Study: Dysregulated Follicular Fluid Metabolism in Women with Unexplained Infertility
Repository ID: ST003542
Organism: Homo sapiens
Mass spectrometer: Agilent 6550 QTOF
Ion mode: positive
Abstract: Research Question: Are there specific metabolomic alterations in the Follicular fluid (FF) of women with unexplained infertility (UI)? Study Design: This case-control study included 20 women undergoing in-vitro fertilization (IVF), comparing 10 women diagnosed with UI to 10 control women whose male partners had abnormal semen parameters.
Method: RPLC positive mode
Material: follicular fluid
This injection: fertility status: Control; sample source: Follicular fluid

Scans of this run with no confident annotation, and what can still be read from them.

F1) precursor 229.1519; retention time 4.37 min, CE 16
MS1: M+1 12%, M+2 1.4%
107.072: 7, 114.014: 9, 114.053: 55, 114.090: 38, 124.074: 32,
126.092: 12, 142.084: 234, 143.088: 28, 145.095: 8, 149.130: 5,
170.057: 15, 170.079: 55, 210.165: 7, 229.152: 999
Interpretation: Composition C11H21N2O3+; not identified further. A better scan would help confirm this.

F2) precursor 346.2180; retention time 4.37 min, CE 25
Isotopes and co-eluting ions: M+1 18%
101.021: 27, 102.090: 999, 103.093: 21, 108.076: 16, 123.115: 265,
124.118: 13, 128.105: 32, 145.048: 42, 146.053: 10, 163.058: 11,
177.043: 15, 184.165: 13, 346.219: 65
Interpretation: Ranked ion formulas (unconfirmed): C17H32NO6+ (45% of fragment height).

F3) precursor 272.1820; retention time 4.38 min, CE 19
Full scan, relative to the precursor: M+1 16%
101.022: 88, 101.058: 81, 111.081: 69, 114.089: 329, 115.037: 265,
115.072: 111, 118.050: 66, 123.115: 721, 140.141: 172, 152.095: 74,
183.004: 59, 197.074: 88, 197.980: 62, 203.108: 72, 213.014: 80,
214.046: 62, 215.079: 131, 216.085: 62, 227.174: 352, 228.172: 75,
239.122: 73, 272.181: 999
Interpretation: Neutral losses: C5H8O4 to 140.141.

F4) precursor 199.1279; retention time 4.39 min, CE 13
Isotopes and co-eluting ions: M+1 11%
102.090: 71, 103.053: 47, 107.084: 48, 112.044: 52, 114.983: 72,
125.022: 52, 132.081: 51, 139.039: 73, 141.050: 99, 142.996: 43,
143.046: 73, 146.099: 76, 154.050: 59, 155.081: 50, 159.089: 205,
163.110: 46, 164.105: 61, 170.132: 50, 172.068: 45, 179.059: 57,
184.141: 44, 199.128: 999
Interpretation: Unknown.

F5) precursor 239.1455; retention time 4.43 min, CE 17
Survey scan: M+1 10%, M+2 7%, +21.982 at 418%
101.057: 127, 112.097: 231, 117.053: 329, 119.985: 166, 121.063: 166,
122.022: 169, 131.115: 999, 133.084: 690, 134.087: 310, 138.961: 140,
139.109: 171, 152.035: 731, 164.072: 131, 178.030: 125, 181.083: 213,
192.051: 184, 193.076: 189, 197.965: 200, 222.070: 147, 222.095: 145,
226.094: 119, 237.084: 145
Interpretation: Best ion formula, uncertain: C13H20NO3+. The selected precursor is its M+1 isotope peak.

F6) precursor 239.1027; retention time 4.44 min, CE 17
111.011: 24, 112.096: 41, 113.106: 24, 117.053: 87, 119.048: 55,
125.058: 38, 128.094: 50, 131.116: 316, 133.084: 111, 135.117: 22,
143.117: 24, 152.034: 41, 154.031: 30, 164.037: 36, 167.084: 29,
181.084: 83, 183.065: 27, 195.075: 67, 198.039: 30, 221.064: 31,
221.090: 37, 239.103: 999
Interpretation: Composition C8H19N2O4S+; not identified further. A better scan would help confirm this. The spectrum may be mixed.

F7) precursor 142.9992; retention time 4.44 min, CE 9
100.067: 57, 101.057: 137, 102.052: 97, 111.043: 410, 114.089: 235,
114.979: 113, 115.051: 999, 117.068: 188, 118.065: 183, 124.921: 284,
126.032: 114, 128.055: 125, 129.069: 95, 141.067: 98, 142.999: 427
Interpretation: No annotation.

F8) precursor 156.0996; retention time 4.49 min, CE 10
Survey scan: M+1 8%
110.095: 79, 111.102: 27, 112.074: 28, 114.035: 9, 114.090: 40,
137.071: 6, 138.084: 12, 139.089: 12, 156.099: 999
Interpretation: Neutral losses: C2H2O to 114.090, CH2O2 to 110.095. By mass alone: 110.095 C7H12N+.

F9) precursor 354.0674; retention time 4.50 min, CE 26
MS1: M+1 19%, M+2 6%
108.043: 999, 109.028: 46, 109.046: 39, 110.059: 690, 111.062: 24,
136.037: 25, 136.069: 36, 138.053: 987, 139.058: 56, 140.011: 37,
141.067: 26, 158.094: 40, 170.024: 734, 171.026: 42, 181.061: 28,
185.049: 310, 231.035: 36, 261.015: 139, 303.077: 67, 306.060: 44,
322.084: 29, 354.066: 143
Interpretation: Likely 4'-O-Demethyl pantoprazole sulfide, COc1c(CSc2nc3ccc(OC(F)F)cc3[nH]2)[nH]ccc1=O (C15H13F2N3O3S, [M+H]+). Estimated probability 0.87.
Peak formulas, by exact mass: 108.043 = C6H6NO+; 109.028 = C6H5O2+; 110.059 = C6H8NO+; 170.024 = C7H5FNO3+; 185.049 = C11H6FN2+; 261.015 = C14H7F2OS+; 354.066 = C15H14F2N3O3S+ precursor
Candidates for C15H13F2N3O3S [M+H]+, with the chance of each: 4'-O-Demethyl pantoprazole sulfide, COc1c(CSc2nc3ccc(OC(F)F)cc3[nH]2)[nH]ccc1=O, p=0.87; none of these, p=0.13

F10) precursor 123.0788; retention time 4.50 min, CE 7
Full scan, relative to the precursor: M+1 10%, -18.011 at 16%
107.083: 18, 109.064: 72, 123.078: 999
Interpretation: Ion C8H11O+, likely [M+H]+ of C8H10O; structure open. Estimated probability 0.70.
Peak formulas, by exact mass: 109.064 = C7H9O+; 123.078 = C8H11O+ precursor
Candidates for C8H10O [M+H]+, with the chance of each: 4-Methylanisole, COc1ccc(C)cc1, p=0.17; none of these, p=0.83

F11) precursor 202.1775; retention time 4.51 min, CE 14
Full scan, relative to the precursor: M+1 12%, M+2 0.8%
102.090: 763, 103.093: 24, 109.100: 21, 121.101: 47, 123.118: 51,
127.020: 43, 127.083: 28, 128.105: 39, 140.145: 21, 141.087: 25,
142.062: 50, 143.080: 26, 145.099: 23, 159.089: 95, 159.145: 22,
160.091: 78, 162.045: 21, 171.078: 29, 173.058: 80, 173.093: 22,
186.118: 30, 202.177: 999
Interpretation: Ranked ion formulas (unconfirmed): C11H24NO2+ (28% of fragment height).

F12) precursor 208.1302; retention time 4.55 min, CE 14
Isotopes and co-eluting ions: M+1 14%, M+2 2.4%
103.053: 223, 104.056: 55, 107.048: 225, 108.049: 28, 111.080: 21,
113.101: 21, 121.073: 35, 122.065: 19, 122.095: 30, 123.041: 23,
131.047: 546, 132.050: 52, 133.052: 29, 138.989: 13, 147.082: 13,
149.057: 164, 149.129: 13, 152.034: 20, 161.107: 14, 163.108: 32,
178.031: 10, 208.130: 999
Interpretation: Neutral losses: C3H9N to 149.057. By mass alone: 122.095 C8H12N+, 103.053 C8H7+.

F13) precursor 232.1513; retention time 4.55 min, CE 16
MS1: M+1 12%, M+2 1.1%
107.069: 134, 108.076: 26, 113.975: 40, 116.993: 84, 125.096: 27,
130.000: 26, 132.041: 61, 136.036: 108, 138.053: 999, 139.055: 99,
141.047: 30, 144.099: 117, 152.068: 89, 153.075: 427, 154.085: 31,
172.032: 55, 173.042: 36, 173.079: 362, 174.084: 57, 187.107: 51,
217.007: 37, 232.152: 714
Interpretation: Best ion formula, uncertain: C11H22NO4+. A better scan would help confirm this. Much of the strong signal is not assigned to this ion.

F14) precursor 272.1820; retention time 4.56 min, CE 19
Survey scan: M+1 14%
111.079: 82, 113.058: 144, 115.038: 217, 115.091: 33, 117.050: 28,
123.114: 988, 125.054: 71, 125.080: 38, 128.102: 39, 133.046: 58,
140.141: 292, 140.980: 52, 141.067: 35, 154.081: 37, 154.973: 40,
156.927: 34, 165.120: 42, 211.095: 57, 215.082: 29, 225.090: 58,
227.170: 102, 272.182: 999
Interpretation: Best ion formula, uncertain: C14H26NO4+. A better scan would help confirm this. Much of the strong signal is not assigned to this ion.

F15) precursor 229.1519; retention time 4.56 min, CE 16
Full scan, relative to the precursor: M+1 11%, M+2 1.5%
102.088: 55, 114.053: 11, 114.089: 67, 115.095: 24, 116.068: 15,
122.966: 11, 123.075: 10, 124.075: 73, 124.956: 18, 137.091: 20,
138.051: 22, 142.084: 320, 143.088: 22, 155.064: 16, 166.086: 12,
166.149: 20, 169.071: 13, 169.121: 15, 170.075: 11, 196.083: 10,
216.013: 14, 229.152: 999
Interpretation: [M+H]+ of C11H20N2O3; best candidate, uncertain: Tmap, CC(C(=O)N1CCCC1C(=O)[O-])[N+](C)(C)C. A better scan would help confirm this. Estimated probability 0.67.
Peak formulas, by exact mass: 124.075 = C7H10NO+; 137.091 = C4H13N2O3+; 142.084 = C7H12NO2+; 169.121 = C10H17O2+; 229.152 = C11H21N2O3+ precursor
Candidates for C11H20N2O3 [M+H]+, with the chance of each: Tmap, CC(C(=O)N1CCCC1C(=O)[O-])[N+](C)(C)C, p=0.67; none of these, p=0.33

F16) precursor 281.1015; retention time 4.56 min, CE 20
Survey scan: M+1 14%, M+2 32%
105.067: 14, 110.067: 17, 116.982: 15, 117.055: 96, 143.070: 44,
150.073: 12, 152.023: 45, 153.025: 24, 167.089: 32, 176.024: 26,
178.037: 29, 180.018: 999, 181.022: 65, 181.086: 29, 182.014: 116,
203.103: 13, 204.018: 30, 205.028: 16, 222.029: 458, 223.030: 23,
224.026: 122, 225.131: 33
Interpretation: Ranked ion formulas (unconfirmed): C15H13N4O2+ (46% of fragment height). Neutral losses: C3H9N to 222.029.

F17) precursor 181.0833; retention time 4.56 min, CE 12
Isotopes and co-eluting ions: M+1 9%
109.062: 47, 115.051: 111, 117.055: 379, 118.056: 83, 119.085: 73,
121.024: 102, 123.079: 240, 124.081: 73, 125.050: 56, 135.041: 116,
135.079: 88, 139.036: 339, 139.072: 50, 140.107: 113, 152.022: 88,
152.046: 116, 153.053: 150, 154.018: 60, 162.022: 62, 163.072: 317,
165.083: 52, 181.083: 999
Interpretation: Best ion formula, uncertain: C8H14NaO3+. This spectrum alone may not be enough to confirm it.

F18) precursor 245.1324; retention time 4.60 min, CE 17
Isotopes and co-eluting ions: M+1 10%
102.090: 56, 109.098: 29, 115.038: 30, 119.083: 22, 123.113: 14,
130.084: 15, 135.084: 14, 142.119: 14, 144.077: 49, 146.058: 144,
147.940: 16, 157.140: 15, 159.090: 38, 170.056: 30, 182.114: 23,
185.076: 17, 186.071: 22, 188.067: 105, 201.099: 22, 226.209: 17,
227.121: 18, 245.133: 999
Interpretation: Neutral losses: H2O to 227.121.

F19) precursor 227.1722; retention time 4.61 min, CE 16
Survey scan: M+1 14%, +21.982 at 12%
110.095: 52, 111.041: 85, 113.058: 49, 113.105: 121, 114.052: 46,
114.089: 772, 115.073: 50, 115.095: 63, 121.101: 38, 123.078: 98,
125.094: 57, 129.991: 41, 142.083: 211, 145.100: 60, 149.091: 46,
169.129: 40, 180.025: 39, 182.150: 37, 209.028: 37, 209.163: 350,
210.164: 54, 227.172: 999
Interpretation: Best ion formula, uncertain: C12H23N2O2+. A better scan would help confirm this.

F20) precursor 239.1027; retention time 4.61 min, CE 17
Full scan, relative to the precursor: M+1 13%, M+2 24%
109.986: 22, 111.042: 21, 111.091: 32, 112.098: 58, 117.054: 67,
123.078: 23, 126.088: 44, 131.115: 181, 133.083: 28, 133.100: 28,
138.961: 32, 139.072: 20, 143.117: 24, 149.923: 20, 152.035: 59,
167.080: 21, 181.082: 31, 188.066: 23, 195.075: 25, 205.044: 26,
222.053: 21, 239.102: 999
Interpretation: Composition C8H19N2O4S+; not identified further. A better scan would help confirm this.

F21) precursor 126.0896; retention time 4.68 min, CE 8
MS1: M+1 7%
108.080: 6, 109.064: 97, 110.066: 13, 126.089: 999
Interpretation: Composition C7H12NO+; not identified further. A better scan would help confirm this. Estimated probability 0.95.
Peak formulas, by exact mass: 108.080 = C7H10N+; 109.064 = C7H9O+; 126.089 = C7H12NO+ precursor

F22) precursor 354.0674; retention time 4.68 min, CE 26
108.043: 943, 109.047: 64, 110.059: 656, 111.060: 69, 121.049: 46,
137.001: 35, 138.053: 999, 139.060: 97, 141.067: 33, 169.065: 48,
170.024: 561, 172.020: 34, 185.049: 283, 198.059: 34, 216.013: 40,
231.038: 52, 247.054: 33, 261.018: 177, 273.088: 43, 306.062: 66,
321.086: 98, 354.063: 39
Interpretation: Composition C15H14F2N3O3S+; not identified further. Estimated probability 0.91.
Peak formulas, by exact mass: 108.043 = C6H6NO+; 110.059 = C6H8NO+; 170.024 = C7H5FNO3+; 261.018 = C11H7N3O3S+•
